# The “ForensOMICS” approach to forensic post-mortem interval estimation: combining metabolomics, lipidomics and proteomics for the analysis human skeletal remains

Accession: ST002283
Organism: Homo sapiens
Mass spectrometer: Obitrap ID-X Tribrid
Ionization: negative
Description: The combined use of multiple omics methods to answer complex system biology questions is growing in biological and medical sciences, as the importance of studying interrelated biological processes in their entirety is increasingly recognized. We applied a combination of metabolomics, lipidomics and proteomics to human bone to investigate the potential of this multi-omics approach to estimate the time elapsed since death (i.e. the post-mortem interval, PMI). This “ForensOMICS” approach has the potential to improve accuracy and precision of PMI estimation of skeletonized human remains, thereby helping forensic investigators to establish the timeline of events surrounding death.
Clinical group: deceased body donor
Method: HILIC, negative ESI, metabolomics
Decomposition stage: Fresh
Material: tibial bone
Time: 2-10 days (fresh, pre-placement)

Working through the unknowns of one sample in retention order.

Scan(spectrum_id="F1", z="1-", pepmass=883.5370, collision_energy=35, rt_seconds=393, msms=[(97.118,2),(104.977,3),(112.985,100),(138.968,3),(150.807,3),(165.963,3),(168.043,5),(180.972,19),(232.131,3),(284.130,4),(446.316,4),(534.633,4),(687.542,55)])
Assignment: Best ion formula, uncertain: C47H80O13P-. This scan alone may not settle the call. Some main peaks are unassigned, so the spectrum may be mixed.

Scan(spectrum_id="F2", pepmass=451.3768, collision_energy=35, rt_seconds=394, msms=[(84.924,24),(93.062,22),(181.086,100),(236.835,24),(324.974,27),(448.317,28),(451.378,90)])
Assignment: Best ion formula, uncertain: C28H51O4-. This scan alone may not settle the call. The spectrum may be mixed.

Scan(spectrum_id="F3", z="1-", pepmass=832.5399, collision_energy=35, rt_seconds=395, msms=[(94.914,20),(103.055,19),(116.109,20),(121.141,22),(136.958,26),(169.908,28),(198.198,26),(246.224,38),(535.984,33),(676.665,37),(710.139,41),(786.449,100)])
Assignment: Formula: undetermined. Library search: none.

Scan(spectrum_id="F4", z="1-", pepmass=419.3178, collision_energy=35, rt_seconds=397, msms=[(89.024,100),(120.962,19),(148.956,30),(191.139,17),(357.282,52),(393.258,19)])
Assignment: Formula candidates: C26H43O4- (score 0.52, explains 48%). Top candidate: [M-H]- of C26H44O4. If C26H43O4-: peaks explained: 357.282 C24H37O2-, 89.024 C3H5O3-. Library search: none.

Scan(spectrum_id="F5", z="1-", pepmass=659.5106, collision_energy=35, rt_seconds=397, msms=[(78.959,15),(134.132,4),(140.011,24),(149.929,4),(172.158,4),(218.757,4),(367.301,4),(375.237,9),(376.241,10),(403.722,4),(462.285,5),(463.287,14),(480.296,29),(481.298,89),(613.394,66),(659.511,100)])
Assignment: Best ion formula, uncertain: C36H72N2O6P-. Some main peaks are unassigned, so the spectrum may be mixed. The spectrum may be mixed.

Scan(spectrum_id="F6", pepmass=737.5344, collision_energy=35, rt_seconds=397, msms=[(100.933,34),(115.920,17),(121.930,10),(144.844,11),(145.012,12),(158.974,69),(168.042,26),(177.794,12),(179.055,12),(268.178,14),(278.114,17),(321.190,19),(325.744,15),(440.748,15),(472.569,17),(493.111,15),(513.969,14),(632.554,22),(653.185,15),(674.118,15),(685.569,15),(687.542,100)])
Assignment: Best ion formula, uncertain: C39H72F3N2O7-. This ion alone may not settle the call. Some main peaks are unassigned, so the spectrum may be mixed. The spectrum may be mixed.

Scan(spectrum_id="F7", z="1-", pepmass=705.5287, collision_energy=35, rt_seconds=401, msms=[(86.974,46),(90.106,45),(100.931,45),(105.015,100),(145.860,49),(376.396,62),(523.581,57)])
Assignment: Best ion formula, uncertain: C42H73O8-. This scan alone may not settle the call. Some main peaks are unassigned, so the spectrum may be mixed.

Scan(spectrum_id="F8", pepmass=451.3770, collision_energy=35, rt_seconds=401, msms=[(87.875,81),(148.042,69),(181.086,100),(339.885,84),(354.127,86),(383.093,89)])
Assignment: Best ion formula, uncertain: C28H51O4-. This scan alone may not settle the call. Some main peaks are unassigned, so the spectrum may be mixed. The spectrum may be mixed.

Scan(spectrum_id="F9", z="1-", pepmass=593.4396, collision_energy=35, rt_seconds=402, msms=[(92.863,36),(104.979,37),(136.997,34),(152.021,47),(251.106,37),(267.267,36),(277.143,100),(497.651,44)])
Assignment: Best ion formula, uncertain: C35H61O7-. This scan alone may not settle the call. Some main peaks are unassigned, so the spectrum may be mixed.

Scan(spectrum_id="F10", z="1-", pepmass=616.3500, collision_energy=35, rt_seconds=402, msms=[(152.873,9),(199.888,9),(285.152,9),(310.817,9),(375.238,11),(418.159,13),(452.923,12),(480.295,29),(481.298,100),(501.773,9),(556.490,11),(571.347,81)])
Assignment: Formula candidates: C34H50NO9- (score 0.16, explains 65%). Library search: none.

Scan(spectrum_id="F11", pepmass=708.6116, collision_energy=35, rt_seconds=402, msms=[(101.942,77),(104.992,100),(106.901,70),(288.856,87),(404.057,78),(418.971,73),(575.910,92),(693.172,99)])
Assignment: Best ion formula, uncertain: C43H82NO6-. This scan alone may not settle the call. Some main peaks are unassigned, so the spectrum may be mixed. The spectrum may be mixed.

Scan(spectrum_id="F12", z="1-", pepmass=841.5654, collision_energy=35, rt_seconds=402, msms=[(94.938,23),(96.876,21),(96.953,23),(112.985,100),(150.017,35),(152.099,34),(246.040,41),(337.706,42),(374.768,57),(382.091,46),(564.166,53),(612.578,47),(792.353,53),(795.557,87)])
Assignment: Composition C43H83N2NaO10P-; not identified further. This ion alone may not settle the call.

Scan(spectrum_id="F13", z="1-", pepmass=554.4766, collision_energy=35, rt_seconds=404, msms=[(77.927,7),(111.020,7),(237.221,8,"C16H29O-"),(252.232,8,"C16H30NO-"),(355.198,7),(446.674,8),(471.342,8),(509.476,100),(534.477,8)])
Assignment: Composition C33H64NO5-; not identified further. Class: Sphingolipids. This scan alone may not settle the call. (p = 0.98)

Scan(spectrum_id="F14", z="1-", pepmass=622.4636, collision_energy=35, rt_seconds=404, msms=[(80.069,10),(112.985,100,"C2H2NaO4-"),(153.121,11),(185.229,14),(235.020,12),(338.316,11),(416.422,11),(462.661,13)])
Assignment: Best ion formula, uncertain: C34H65NNaO7-. This ion alone may not settle the call. (p = 0.89)

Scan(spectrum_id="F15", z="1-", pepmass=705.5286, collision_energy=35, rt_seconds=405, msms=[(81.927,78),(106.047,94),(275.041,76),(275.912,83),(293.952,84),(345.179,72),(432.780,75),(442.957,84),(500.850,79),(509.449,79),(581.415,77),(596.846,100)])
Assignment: Best ion formula, uncertain: C42H73O8-. This scan alone may not settle the call. Some main peaks are unassigned, so the spectrum may be mixed.

Scan(spectrum_id="F16", pepmass=598.5026, collision_energy=35, rt_seconds=405, msms=[(89.024,100,"C3H5O3-"),(92.125,28),(141.185,31),(165.141,31),(183.927,29),(225.771,29),(260.313,28),(340.284,55,"C20H38NO3-"),(552.501,32,"C34H66NO4- (loss of CH2O2)")])
Assignment: Best ion formula, uncertain: C35H68NO6-. (p = 0.70)

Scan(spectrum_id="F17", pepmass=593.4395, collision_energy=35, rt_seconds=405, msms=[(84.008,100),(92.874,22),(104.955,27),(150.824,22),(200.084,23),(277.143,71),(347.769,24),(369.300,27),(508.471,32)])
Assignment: Best ion formula, uncertain: C35H61O7-. This scan alone may not settle the call. Some main peaks are unassigned, so the spectrum may be mixed. The spectrum may be mixed.

Scan(spectrum_id="F18", z="1-", pepmass=747.5627, collision_energy=35, rt_seconds=405, msms=[(95.943,3),(121.893,5),(147.171,4),(168.042,18,"C4H11NO4P-"),(178.147,5),(179.128,5,"C8H19O4-"),(201.948,5),(209.960,5),(248.003,6),(250.992,6),(261.911,5),(355.393,7,"C24H51O-"),(355.802,6),(401.348,6),(595.001,7),(689.556,100,"C38H78N2O6P- (loss of C2H2O2)")])
Assignment: Tentatively the lipid SM 33:1;O2 (C38H77N2O6P, [M+CH3COO]-). (p = 0.61)

Scan(spectrum_id="F19", z="1-", pepmass=622.4637, collision_energy=35, rt_seconds=406, msms=[(112.985,100,"C2H2NaO4-"),(184.239,11),(200.051,9),(310.101,10),(317.350,11),(529.603,10),(566.393,11),(616.646,10)])
Assignment: Best ion formula, uncertain: C34H65NNaO7-. This ion alone may not settle the call. (p = 0.89)

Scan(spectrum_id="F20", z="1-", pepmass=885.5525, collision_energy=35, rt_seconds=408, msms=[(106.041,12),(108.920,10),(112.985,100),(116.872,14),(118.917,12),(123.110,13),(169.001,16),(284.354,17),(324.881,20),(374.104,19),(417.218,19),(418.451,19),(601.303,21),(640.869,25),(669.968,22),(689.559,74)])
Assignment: Best ion formula, uncertain: C47H82O13P-. This scan alone may not settle the call. Some main peaks are unassigned, so the spectrum may be mixed.

Scan(spectrum_id="F21", z="1-", pepmass=817.5659, collision_energy=35, rt_seconds=408, msms=[(112.985,100,"C2H2NaO4-"),(126.014,6),(180.158,8),(189.972,9),(222.176,8),(241.252,7,"C16H33O-"),(300.715,9),(335.197,9),(373.762,8),(527.788,12),(689.557,66),(740.726,11)])
Assignment: Best ion formula, uncertain: C41H83N2NaO10P-. This ion alone may not settle the call. (p = 0.89)

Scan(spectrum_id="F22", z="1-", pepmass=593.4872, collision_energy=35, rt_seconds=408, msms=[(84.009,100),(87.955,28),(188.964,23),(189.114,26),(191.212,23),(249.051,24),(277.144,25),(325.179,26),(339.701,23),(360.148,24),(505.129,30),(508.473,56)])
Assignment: Formula candidates: C35H65N2O5- (score 0.13, explains 56%). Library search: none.
